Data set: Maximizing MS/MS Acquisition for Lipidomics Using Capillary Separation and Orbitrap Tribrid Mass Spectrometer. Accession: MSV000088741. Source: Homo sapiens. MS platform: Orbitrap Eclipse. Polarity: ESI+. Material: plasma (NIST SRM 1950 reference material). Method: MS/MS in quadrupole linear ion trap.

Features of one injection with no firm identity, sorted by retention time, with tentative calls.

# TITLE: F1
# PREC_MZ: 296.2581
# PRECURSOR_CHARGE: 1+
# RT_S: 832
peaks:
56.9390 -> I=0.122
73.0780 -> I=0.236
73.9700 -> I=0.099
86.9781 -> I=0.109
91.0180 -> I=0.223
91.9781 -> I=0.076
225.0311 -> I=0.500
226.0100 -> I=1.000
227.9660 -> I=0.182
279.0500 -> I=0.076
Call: Best ion formula, uncertain: C18H34NO2+. Much of the strong signal is not assigned to this ion.

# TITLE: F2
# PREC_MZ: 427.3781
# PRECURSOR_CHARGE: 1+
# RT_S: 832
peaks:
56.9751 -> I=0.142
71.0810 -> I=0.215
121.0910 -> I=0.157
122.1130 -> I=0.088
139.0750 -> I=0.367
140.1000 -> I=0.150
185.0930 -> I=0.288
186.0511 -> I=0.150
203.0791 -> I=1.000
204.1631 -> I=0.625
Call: Best ion formula, uncertain: C26H51O4+. This scan alone may not settle the call. Much of the strong signal is not assigned to this ion.

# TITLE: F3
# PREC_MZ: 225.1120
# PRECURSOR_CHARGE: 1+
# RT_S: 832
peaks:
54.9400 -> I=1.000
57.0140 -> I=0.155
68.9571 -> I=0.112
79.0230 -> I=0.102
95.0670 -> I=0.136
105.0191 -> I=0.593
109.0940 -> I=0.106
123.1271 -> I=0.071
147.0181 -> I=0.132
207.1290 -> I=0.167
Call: The ion is C12H17O4+. This scan alone may not settle the call.

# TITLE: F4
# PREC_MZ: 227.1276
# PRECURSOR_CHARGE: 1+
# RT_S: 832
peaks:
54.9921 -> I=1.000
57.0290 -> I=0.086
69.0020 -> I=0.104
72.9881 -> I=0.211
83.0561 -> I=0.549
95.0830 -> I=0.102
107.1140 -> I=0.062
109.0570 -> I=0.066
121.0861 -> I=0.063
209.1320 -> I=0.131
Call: The ion is C12H19O4+. This scan alone may not settle the call. Much of the strong signal is not assigned to this ion.

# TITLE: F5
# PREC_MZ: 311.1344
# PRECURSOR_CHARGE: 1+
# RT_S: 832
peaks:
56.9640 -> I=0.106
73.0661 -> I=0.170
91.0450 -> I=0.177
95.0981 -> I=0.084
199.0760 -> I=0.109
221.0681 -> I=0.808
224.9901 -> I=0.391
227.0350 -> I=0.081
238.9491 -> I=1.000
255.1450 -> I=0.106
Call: Likely siloxane background ion. This scan alone may not settle the call. (p = 0.93)

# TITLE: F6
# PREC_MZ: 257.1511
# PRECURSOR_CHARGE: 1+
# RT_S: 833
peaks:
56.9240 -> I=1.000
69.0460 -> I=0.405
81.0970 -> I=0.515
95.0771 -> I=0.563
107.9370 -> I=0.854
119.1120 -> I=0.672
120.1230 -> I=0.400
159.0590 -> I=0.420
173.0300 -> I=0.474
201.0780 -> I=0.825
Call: Unassigned.

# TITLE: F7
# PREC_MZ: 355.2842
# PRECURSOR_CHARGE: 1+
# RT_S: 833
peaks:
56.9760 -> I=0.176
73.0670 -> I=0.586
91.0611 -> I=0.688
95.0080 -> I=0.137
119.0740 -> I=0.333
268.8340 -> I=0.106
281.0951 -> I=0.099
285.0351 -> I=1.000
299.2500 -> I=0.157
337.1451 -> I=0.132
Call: Best ion formula, uncertain: C21H39O4+. Much of the strong signal is not assigned to this ion.

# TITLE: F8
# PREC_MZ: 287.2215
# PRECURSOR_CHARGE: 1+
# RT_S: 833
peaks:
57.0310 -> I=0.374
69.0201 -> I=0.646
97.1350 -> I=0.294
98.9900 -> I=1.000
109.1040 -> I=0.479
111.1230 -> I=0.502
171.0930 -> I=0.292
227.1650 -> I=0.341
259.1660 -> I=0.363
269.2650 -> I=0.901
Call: Best ion formula, uncertain: C16H31O4+. This ion alone may not settle the call. Much of the strong signal is not assigned to this ion.

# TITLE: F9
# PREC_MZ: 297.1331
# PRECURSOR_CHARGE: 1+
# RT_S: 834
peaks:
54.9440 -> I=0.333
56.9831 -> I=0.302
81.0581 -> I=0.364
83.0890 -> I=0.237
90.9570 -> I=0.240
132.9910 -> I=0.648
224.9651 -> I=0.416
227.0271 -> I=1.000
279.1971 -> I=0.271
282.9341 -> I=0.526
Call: No annotation.

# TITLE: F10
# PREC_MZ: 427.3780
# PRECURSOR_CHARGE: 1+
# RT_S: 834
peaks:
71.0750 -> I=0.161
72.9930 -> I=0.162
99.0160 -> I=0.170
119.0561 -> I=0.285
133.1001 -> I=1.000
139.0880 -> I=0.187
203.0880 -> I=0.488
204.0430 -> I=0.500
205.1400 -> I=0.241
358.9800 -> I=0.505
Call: Best ion formula, uncertain: C26H51O4+. Much of the strong signal is not assigned to this ion.

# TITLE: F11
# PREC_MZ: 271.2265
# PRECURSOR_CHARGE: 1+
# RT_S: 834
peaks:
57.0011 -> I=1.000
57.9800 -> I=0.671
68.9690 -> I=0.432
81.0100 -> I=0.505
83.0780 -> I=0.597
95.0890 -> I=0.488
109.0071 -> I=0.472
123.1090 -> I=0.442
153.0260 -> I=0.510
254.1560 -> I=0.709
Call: Best ion formula, uncertain: C16H31O3+. This ion alone may not settle the call. Much of the strong signal is not assigned to this ion.

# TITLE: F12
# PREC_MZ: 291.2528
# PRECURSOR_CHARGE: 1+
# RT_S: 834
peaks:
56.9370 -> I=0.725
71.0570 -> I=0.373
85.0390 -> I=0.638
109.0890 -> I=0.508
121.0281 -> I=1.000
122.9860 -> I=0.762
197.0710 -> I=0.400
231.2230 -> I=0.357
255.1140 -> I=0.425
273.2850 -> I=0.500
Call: Unknown.

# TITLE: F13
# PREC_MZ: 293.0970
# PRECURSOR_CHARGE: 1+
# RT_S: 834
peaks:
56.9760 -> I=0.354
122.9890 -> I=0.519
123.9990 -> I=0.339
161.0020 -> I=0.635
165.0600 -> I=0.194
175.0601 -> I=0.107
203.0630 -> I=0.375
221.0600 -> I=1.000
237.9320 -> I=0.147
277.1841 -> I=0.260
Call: The ion is C19H14FO2+. This scan alone may not settle the call.

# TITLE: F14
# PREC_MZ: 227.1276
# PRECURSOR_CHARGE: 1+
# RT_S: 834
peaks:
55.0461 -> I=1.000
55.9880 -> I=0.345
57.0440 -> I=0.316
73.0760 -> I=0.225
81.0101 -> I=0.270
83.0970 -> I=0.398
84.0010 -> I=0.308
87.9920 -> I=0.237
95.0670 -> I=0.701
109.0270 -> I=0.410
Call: The ion is C12H19O4+. This scan alone may not settle the call. Much of the strong signal is not assigned to this ion.

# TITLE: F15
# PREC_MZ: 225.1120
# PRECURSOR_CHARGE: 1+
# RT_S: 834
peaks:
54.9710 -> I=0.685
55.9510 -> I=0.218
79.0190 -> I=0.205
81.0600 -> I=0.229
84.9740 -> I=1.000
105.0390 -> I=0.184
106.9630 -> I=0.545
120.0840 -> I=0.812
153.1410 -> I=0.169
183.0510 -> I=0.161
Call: The ion is C12H17O4+. This scan alone may not settle the call. Much of the strong signal is not assigned to this ion.

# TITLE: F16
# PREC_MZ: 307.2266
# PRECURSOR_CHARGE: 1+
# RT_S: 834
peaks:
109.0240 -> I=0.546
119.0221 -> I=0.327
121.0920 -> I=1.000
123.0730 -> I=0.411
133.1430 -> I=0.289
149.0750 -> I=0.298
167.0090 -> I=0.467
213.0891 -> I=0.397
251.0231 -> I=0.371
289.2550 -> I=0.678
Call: Best ion formula, uncertain: C19H31O3+.

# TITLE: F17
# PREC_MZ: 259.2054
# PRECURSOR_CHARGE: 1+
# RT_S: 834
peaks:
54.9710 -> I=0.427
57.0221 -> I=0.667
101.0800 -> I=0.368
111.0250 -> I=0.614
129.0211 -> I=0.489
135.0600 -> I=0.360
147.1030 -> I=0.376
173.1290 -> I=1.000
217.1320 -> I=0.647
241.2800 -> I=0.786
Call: Best ion formula, uncertain: C18H27O+. This scan alone may not settle the call. Much of the strong signal is not assigned to this ion.

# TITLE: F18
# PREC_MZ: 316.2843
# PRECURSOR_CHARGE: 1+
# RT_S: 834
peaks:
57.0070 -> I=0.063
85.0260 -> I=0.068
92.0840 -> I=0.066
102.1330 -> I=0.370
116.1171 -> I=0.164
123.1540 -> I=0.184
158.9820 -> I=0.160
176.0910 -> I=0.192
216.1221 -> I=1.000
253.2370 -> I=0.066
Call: Best ion formula, uncertain: C18H38NO3+. This scan alone may not settle the call. Much of the strong signal is not assigned to this ion.

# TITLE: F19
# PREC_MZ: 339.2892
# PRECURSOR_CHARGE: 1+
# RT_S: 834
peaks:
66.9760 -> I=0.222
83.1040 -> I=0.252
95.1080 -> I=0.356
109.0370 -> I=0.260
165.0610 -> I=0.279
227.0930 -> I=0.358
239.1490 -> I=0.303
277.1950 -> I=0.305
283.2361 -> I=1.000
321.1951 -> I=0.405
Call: Best ion formula, uncertain: C21H39O3+. Much of the strong signal is not assigned to this ion.

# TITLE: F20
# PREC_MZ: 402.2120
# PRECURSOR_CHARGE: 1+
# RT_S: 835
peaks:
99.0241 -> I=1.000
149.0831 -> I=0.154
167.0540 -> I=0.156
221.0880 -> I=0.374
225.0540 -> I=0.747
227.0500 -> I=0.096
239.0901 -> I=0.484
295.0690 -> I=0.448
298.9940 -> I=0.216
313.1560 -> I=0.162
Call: Likely siloxane background ion. This scan alone may not settle the call. (p = 0.93)

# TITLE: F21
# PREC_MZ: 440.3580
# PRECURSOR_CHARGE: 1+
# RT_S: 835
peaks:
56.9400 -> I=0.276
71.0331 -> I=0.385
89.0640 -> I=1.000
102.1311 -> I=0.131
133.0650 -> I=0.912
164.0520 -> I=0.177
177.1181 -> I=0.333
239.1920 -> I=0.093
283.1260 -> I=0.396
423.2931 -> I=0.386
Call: The ion is C22H50NO7+. This scan alone may not settle the call. Much of the strong signal is not assigned to this ion.

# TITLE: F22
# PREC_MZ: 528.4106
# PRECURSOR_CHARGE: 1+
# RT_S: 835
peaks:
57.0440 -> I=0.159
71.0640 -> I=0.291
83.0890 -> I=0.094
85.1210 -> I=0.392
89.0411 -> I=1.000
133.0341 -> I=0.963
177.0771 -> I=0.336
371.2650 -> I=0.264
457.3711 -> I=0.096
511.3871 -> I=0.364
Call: The ion is C26H58NO9+. This scan alone may not settle the call.

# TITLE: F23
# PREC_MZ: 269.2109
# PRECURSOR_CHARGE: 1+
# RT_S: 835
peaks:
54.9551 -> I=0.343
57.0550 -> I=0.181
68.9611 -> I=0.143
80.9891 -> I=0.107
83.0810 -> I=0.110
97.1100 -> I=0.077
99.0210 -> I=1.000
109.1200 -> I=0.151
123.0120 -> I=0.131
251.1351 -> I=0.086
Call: The ion is C16H29O3+. This scan alone may not settle the call. Much of the strong signal is not assigned to this ion.

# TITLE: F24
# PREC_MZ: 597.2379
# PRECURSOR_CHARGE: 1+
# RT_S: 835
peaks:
353.0540 -> I=0.079 <C16H10ClN6O2+>
429.0900 -> I=0.039
485.1421 -> I=0.288
541.2090 -> I=1.000 <C30H30ClN6O2+ loss of C3H4O>
Call: Best ion formula, uncertain: C33H34ClN6O3+. (p = 0.57)

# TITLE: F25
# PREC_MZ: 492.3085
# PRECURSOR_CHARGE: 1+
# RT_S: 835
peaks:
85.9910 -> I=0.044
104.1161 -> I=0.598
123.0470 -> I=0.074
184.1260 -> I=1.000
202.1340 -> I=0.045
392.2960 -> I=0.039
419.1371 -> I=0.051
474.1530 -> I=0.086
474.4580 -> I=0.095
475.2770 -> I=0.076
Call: Best ion formula, uncertain: C24H47NO7P+. This scan alone may not settle the call.

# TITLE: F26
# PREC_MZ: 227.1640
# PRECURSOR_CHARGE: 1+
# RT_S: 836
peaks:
55.0171 -> I=1.000 <C3H3O+>
56.9240 -> I=0.069
69.0180 -> I=0.059
72.9501 -> I=0.198
83.0270 -> I=0.510
95.0680 -> I=0.059
121.1520 -> I=0.065
122.9570 -> I=0.050
171.1431 -> I=0.058
209.1220 -> I=0.081
Call: Best ion formula, uncertain: C13H23O3+. (p = 0.63)

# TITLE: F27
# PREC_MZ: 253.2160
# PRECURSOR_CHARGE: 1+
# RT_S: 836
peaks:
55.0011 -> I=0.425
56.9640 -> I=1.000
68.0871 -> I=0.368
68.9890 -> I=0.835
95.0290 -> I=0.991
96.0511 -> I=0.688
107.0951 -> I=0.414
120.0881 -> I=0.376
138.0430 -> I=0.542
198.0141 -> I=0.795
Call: Not annotated.

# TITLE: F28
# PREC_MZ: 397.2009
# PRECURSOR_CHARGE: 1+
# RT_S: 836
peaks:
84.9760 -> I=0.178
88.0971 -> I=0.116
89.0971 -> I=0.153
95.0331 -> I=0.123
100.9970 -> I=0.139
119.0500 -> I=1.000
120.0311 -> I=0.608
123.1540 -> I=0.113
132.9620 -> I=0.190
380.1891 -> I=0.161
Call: Best ion formula, uncertain: C24H29O5+. Much of the strong signal is not assigned to this ion.

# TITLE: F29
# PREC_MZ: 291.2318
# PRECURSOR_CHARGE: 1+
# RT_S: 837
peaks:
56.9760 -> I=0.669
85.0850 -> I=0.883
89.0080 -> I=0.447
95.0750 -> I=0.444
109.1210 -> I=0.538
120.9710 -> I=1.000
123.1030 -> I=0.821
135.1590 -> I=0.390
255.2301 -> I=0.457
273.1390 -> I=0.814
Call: Best ion formula, uncertain: C19H31O2+. Much of the strong signal is not assigned to this ion.

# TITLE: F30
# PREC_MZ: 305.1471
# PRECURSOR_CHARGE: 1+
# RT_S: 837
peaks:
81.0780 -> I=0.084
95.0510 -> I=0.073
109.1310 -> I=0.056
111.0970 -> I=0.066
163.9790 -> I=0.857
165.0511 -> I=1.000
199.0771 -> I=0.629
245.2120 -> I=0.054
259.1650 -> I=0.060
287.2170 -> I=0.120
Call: Best ion formula, uncertain: C14H22N2NaO4+. This ion alone may not settle the call.

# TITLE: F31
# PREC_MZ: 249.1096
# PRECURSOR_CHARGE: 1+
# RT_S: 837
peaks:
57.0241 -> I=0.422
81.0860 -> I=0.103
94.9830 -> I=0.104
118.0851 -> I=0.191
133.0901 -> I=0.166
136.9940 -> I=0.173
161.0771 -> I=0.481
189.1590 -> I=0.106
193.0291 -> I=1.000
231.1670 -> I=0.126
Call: The ion is C12H18NaO4+. This ion alone may not settle the call. Much of the strong signal is not assigned to this ion.

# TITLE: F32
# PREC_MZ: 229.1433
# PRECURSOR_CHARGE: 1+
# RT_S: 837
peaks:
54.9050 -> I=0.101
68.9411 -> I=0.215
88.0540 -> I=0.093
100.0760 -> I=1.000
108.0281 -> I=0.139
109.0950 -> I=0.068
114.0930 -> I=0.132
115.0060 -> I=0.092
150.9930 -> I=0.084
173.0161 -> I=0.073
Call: Best ion formula, uncertain: C12H21O4+. This ion alone may not settle the call. Much of the strong signal is not assigned to this ion.

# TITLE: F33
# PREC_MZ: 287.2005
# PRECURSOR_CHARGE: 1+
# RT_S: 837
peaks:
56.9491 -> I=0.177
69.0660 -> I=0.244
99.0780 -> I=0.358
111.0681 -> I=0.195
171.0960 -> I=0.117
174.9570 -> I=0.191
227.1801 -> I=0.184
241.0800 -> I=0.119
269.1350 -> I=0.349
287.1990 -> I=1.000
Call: No annotation.

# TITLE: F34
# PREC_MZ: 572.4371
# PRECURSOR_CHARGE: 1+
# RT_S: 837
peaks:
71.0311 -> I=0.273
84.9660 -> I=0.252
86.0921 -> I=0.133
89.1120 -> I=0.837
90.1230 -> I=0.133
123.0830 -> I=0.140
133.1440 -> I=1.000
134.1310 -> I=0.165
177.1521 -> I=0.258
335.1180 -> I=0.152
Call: The ion is C28H62NO10+. This scan alone may not settle the call. Much of the strong signal is not assigned to this ion.
